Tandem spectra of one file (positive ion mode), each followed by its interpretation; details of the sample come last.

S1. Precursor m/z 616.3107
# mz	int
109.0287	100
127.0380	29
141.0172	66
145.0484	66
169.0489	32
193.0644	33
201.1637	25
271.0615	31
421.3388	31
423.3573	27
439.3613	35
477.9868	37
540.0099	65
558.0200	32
By mass alone: 109.0287 C6H5O2+. No formula scored well. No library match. It comes off at 320 s.

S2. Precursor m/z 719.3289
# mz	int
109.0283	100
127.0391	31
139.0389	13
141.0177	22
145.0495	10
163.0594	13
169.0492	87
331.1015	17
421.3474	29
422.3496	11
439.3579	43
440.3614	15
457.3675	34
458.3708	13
By mass alone: 145.0495 C6H9O4+, 139.0389 C7H7O3+, 127.0391 C6H7O3+, 109.0283 C6H5O2+. No formula scored well. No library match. It comes off at 322 s.

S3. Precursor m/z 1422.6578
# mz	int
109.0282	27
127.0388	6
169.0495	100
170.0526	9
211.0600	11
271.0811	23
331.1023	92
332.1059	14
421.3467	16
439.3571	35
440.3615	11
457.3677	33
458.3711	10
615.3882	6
By mass alone: 169.0495 C8H9O4+, 127.0388 C6H7O3+, 109.0282 C6H5O2+. No formula scored well. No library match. It comes off at 326 s.

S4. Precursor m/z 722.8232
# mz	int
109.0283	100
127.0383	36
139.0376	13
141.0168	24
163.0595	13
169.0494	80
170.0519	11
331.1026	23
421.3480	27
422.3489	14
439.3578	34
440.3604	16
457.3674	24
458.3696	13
By mass alone: 109.0283 C6H5O2+. No formula scored well. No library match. It comes off at 327 s.

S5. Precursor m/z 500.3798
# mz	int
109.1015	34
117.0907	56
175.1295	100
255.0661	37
Best ion formula, uncertain: C24H54NO9+. It comes off at 329 s.

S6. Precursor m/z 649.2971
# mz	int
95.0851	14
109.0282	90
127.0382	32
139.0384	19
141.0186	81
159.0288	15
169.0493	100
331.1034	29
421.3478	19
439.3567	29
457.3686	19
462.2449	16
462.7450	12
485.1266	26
By mass alone: 159.0288 C6H7O5+, 141.0186 C6H5O4+, 109.0282 C6H5O2+, 95.0851 C7H11+. No formula scored well. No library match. It comes off at 334 s.

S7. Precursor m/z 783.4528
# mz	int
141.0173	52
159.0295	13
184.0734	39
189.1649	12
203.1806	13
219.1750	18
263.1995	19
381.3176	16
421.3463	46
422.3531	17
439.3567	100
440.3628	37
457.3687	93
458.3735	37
No formula scored well. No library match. It comes off at 336 s.

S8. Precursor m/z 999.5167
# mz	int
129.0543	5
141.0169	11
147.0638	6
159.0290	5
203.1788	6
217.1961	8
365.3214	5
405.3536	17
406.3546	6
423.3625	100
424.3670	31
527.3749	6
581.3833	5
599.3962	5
Likely formula C50H78O20 ([M+H]+, ion C50H79O20+). Likely class: Prenol lipids. (p = 0.81). It comes off at 340 s.
Peaks: 129.0543 C6H9O3+ | 159.0290 C6H7O5+ | 203.1788 C15H23+ | 365.3214 C27H41+ | 423.3625 C30H47O+ | 581.3833 C36H53O6+ | 599.3962 C36H55O7+

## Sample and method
Source given for the study: food metagenome
MS platform: maXis
Preparation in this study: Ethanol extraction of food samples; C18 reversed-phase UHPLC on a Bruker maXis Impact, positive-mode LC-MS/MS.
Sample metadata: food group: Tofu; material: tofu; extract: ethanol; method: C18 RP-UHPLC, positive mode, maXis Impact
Study: GFOP - Food - Plate15 grain
